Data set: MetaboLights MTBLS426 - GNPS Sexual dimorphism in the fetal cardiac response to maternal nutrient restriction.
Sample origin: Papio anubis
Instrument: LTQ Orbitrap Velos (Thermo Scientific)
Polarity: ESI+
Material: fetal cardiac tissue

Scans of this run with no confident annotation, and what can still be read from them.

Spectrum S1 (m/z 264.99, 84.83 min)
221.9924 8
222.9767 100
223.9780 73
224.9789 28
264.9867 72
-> Likely inorganic or metal-containing ion.

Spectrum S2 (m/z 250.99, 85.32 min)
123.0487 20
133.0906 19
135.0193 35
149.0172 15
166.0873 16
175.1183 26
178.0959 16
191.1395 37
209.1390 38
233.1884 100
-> Likely inorganic or metal-containing ion. A better scan would help confirm this.

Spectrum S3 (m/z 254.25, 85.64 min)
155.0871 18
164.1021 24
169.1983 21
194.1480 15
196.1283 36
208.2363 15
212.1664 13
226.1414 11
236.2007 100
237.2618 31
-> Unassigned.

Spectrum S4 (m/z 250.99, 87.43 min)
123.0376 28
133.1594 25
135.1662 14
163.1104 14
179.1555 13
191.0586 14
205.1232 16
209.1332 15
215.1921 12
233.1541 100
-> Likely inorganic or metal-containing ion. A better scan would help confirm this.

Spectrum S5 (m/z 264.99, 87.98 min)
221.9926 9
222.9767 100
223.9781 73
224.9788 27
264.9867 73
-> Likely inorganic or metal-containing ion.

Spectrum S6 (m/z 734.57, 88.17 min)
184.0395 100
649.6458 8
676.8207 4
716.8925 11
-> No annotation.

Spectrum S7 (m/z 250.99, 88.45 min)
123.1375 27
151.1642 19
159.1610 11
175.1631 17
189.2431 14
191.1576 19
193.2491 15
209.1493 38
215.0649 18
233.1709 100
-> Likely inorganic or metal-containing ion. A better scan would help confirm this.

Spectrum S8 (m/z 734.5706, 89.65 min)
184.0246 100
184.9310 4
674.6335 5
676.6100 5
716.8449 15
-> Unknown.

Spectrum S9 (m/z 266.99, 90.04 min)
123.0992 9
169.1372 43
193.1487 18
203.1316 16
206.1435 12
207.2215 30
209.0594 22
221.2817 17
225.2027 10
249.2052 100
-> Likely inorganic or metal-containing ion. A better scan would help confirm this.

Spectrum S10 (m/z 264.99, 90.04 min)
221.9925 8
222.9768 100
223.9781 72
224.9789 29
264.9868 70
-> Likely inorganic or metal-containing ion.
